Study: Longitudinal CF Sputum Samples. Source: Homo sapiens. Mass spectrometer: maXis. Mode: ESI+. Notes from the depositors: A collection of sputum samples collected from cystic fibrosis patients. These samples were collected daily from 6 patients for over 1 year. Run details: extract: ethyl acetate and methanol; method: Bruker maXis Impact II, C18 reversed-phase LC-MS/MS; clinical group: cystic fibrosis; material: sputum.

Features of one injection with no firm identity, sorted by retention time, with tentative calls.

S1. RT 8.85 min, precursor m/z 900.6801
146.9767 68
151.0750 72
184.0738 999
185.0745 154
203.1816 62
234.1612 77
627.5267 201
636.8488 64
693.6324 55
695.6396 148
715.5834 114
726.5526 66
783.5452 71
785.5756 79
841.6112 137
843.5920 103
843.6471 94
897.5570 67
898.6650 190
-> A weak lead: PC O-46:8, C54H94NO7P, [M+H]+. This scan alone may not settle the call. Estimated probability 0.70.
Assigned peaks: m/z 785.5756 C48H82O6P+ | m/z 726.5526 C45H77NO4P+ | m/z 695.6396 C44H88O3P+ | m/z 151.0750 C9H11O2+

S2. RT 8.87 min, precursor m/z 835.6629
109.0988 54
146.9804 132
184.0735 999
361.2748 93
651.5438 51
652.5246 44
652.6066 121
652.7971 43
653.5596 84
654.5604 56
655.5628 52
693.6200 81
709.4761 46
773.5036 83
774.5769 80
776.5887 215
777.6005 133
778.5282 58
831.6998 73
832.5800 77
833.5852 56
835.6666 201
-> A weak lead: SM 44:5;O2, C49H91N2O6P, [M+H]+. This scan alone may not settle the call. Estimated probability 0.68.
Assigned peaks: m/z 835.6666 C49H92N2O6P+ precursor | m/z 777.6005 C46H84NO6P+• | m/z 776.5887 C46H83NO6P+ loss of C3H9N | m/z 651.5438 C40H76O4P+

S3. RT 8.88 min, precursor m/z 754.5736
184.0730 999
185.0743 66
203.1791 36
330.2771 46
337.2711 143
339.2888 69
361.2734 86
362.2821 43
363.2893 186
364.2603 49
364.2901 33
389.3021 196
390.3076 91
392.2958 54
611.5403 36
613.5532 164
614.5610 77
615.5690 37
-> Best ion formula, uncertain: C43H81NO7P+. Estimated probability 0.72.
Assigned peaks: m/z 614.5610 C37H77NO3P+ | m/z 613.5532 C41H73O3+ | m/z 389.3021 C25H41O3+ | m/z 362.2821 C26H36N+ | m/z 361.2734 C23H37O3+ | m/z 339.2888 C21H39O3+ | m/z 337.2711 C21H37O3+ | m/z 330.2771 C22H36NO+

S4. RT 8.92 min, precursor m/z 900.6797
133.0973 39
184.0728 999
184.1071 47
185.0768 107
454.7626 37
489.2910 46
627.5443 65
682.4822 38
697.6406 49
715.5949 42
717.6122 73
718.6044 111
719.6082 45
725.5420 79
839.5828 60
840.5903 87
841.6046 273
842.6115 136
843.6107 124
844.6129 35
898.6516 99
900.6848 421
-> Probably PC O-46:8, C54H94NO7P, as [M+H]+. This scan alone may not settle the call. Estimated probability 0.71.
Assigned peaks: m/z 900.6848 C54H95NO7P+ precursor | m/z 843.6107 C50H86NO7P+• | m/z 842.6115 C51H87O7P+• | m/z 841.6046 C51H86O7P+ loss of C3H9N | m/z 725.5420 C42H78O7P+

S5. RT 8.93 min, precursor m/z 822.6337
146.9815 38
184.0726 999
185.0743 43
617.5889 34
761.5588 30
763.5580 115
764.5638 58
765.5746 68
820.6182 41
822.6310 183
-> C48H89NO7P+; most likely C48H88NO7P as [M+H]+. No structure assigned. This scan alone may not settle the call. Estimated probability 0.81.
Assigned peaks: m/z 822.6310 C48H89NO7P+ precursor | m/z 765.5746 C45H82O7P+ loss of C3H7N | m/z 763.5580 C45H80O7P+ loss of C3H9N

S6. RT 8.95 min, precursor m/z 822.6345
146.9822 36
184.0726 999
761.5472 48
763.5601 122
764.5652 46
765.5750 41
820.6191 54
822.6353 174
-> C48H89NO7P+; most likely C48H88NO7P as [M+H]+. No structure assigned. This scan alone may not settle the call. Estimated probability 0.82.
Assigned peaks: m/z 822.6353 C48H89NO7P+ precursor | m/z 765.5750 C45H82O7P+ loss of C3H7N | m/z 763.5601 C45H80O7P+ loss of C3H9N

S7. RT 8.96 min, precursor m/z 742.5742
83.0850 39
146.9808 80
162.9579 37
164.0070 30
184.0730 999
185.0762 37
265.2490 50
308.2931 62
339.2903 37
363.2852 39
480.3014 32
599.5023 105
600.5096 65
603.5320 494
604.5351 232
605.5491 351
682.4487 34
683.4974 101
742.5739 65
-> C42H81NO7P+; most likely C42H80NO7P as [M+H]+. No structure assigned. This scan alone may not settle the call. Estimated probability 0.87.
Assigned peaks: m/z 742.5739 C42H81NO7P+ precursor | m/z 683.4974 C39H72O7P+ loss of C3H9N | m/z 605.5491 C39H73O4+ | m/z 603.5320 C39H71O4+ | m/z 600.5096 C35H71NO4P+ | m/z 599.5023 C39H67O4+ | m/z 308.2931 C20H38NO+

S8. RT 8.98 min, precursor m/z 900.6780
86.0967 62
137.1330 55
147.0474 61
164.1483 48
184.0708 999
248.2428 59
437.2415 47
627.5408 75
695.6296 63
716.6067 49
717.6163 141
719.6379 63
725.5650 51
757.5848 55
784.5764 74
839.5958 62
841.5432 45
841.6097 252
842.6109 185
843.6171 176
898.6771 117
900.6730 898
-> A weak lead: PC O-46:8, C54H94NO7P, [M+H]+. This scan alone may not settle the call. Estimated probability 0.68.
Assigned peaks: m/z 900.6730 C54H95NO7P+ precursor | m/z 843.6171 C51H88O7P+ loss of C3H7N | m/z 842.6109 C51H87O7P+• | m/z 841.6097 C51H86O7P+ loss of C3H9N | m/z 784.5764 C51H79NO3P+ | m/z 757.5848 C47H82O5P+ | m/z 695.6296 C47H83O3+ | m/z 627.5408 C38H76O4P+ | m/z 437.2415 C24H38O5P+ | m/z 86.0967 C5H12N+
